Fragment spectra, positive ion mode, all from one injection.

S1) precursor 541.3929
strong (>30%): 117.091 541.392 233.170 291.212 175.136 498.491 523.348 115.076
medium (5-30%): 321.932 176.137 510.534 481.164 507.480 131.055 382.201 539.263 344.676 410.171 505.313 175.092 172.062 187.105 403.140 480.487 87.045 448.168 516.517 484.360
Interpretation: [M+H]+ of C27H56O10; probably PPG (9), CC(O)COC(C)COC(C)COC(C)COC(C)COC(C)COC(C)COC(C)COC(C)CO or a near isomer. Some main peaks are unassigned, so the spectrum may be mixed. Eluted at 4.9 min.

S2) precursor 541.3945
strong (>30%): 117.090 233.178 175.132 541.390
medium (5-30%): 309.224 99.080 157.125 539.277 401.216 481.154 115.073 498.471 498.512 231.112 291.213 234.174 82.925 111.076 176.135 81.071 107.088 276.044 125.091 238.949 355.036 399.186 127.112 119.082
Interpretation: Likely PPG (9), CC(O)COC(C)COC(C)COC(C)COC(C)COC(C)COC(C)COC(C)COC(C)CO (C27H56O10, [M+H]+). Eluted at 4.9 min.

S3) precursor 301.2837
strong (>30%): 240.231 [C15H30NO+ (C2H7NO lost)] 301.282 [precursor] 241.237
medium (5-30%): 299.182 131.070 93.070 [C7H9+] 266.171 155.139 264.200 276.862 161.047 242.230 199.078 233.073 241.182 166.145 120.062 126.098 148.182 265.209 149.137 231.053 285.196 245.125 125.133 83.053 247.199 261.155
Interpretation: Best ion formula, uncertain: C17H37N2O2+. Estimated probability 0.63. Eluted at 5.0 min.
Structure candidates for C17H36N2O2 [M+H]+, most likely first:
- lauramidopropyl dimethylamine oxide, CCCCCCCCCCCC(=O)NCCC[N+](C)(C)[O-] (0.38)
- N-[3-(1-hydroxyethylamino)propyl]dodecanamide, CCCCCCCCCCCC(=O)NCCCNC(C)O (0.08)
- N-[3-(2-hydroxyethylamino)propyl]dodecanamide, CCCCCCCCCCCC(=O)NCCCNCCO (0.04)
- not listed (0.50)

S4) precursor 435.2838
strong (>30%): 435.285 [precursor] 139.050 [C6H7N2O2+]
medium (5-30%): 141.123 433.247 121.036 416.258 417.261 157.076 [C10H9N2+] 190.094 310.282 144.101 [C7H14NO2+] 376.270 [C22H36N2O3+•] 89.059 119.058 287.208 361.230 180.924 123.078 155.097 95.046 307.090 399.261 [C24H35N2O3+ (2 H2O lost)] 320.300 417.120 131.082 [C5H11N2O2+] 159.123 210.167 345.182
Interpretation: Best ion formula, uncertain: C24H39N2O5+. This scan alone may not settle the call. Estimated probability 0.65. Eluted at 5.1 min.

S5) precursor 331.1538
strong (>30%): 148.987 [C2H6NaO4S+] 331.150
medium (5-30%): 150.982 149.989 199.168 [C12H23O2+] 271.182 311.197 115.039 [C5H7O3+] 313.202 111.086 109.105 151.108 [C8H16NaO+] 166.997 270.113 130.044 98.982 87.042 129.096 215.132 261.229 153.094 315.274 139.117 203.154 155.106 [C9H15O2+] 230.087 297.165 [C14H26NaO5+ (H2S lost)] 132.110
Interpretation: Best ion formula, uncertain: C14H28NaO5S+. Class: Fatty Acyls. Estimated probability 0.57. Eluted at 5.1 min.
Structure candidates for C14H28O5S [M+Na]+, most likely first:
- 2-dodecanoyloxyethanesulfonic acid, CCCCCCCCCCCC(=O)OCCS(=O)(=O)O (0.38)
- not listed (0.62)

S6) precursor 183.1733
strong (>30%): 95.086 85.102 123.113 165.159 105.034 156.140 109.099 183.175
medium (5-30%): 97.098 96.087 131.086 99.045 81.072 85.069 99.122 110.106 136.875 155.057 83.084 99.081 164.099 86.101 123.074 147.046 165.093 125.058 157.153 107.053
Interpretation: C12H23O+; most likely C12H22O as [M+H]+. No structure assigned. Some main peaks are unassigned, so the spectrum may be mixed. Eluted at 5.2 min.

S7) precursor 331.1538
strong (>30%): 148.988 [C2H6NaO4S+] 331.152 [precursor]
medium (5-30%): 129.046 139.109 [C7H16NaO+] 143.975 141.131 179.150 159.093 179.177 175.147 [C13H19+] 249.228 265.225 133.095 297.211 295.221 317.183 115.037 [C3H8NaO3+] 315.253 93.070 [C7H9+] 165.129 168.142 219.172 [C13H24NaO+] 254.995 114.094 183.139 100.102 125.098 135.090
Interpretation: Best ion formula, uncertain: C14H28NaO5S+. Estimated probability 0.57. Eluted at 5.2 min.
Structure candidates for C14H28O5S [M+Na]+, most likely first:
- 2-dodecanoyloxyethanesulfonic acid, CCCCCCCCCCCC(=O)OCCS(=O)(=O)O (0.38)
- not listed (0.62)

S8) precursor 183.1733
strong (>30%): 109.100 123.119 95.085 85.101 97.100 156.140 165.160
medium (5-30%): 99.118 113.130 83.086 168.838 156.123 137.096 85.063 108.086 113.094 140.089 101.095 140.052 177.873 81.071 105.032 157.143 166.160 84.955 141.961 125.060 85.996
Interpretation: C12H23O+; most likely C12H22O as [M+H]+. No structure assigned. Eluted at 5.2 min.

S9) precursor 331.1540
strong (>30%): 148.987 [C2H6NaO4S+] 331.152 [precursor]
medium (5-30%): 150.983 166.997 218.121 189.116 259.096 [C10H20NaO4S+ (C4H8O lost)] 279.224 127.069 125.111 141.129 215.128 [C11H19O4+] 123.107 213.152 232.145 97.059 155.114 265.212 113.092 217.143 [C11H21O4+] 229.156 312.261 96.111 132.085 165.091 [C10H13O2+] 283.028 95.044 177.123
Interpretation: C14H28NaO5S+; most likely C14H28O5S as [M+Na]+. No structure assigned. Another ion of the same compound would help confirm this. Estimated probability 0.87. Eluted at 5.2 min.

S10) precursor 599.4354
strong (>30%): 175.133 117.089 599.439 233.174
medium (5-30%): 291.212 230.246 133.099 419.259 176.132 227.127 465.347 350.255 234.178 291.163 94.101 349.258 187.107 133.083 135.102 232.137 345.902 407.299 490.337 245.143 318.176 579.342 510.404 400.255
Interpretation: [M+H]+ of C30H62O11; best candidate, uncertain: PPG (10), CC(O)COC(C)COC(C)COC(C)COC(C)COC(C)COC(C)COC(C)COC(C)COC(C)CO. Eluted at 5.2 min.

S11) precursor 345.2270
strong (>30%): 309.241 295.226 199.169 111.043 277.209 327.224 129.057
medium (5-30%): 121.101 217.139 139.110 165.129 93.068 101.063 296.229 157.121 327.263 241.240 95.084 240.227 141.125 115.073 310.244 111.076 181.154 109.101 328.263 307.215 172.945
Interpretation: The ion is C18H33O6+. This scan alone may not settle the call. Some main peaks are unassigned, so the spectrum may be mixed. Eluted at 5.3 min.

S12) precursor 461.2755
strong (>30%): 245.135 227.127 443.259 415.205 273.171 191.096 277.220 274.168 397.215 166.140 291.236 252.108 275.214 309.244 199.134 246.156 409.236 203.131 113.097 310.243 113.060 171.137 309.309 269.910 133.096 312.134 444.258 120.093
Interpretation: Best ion formula, uncertain: C23H41O9+. This scan alone may not settle the call. Some main peaks are unassigned, so the spectrum may be mixed. Eluted at 5.3 min.

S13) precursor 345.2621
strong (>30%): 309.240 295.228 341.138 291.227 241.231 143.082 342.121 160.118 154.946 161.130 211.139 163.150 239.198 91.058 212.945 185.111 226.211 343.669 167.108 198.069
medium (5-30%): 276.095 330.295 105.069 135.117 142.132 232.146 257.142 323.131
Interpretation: Best ion formula, uncertain: C19H37O5+. Some main peaks are unassigned, so the spectrum may be mixed. Eluted at 5.4 min.

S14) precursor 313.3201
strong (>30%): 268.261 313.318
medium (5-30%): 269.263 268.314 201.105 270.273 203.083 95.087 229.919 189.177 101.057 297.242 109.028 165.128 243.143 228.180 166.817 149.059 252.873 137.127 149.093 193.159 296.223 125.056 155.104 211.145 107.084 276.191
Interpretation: Mass differences fit C2H7N to 268.261. Eluted at 5.5 min.

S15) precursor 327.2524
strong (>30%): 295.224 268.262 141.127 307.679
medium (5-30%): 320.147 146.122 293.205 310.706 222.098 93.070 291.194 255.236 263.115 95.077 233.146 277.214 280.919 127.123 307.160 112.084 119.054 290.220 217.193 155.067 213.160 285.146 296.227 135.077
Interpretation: Best ion formula, uncertain: C19H35O4+. Some main peaks are unassigned, so the spectrum may be mixed. Eluted at 5.5 min.

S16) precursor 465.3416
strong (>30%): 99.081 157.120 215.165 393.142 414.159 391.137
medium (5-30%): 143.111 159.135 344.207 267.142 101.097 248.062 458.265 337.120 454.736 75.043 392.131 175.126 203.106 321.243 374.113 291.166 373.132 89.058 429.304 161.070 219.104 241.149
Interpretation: Best ion formula, uncertain: C24H49O8+. This scan alone may not settle the call. Some main peaks are unassigned, so the spectrum may be mixed. Eluted at 5.5 min.

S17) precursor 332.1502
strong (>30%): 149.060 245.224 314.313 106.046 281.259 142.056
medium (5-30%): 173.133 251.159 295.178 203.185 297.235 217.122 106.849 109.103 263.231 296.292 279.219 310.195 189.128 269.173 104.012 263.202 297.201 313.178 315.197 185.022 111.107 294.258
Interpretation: Best ion formula, uncertain: C18H22NO5+. This scan alone may not settle the call. Some main peaks are unassigned, so the spectrum may be mixed. Eluted at 5.6 min.

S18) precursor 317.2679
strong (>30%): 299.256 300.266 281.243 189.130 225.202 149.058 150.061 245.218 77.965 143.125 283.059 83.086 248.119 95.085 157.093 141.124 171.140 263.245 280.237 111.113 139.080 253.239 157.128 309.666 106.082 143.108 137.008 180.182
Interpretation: The ion is C18H37O4+. Some main peaks are unassigned, so the spectrum may be mixed. Eluted at 5.7 min.

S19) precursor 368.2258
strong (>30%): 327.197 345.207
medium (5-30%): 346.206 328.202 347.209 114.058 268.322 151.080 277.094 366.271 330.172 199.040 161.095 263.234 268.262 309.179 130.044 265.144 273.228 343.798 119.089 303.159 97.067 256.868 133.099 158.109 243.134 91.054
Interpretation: Low-mass fragments fit 91.054 C7H7+. Eluted at 5.7 min.

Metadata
Organism: Homo sapiens
MS platform: maXis
Method: C18 reverse phase, ESI positive, maXis Impact HD
Material: skin swab, ring finger
Extract: ethanol-water (1:1)
Clinical group: healthy
Study: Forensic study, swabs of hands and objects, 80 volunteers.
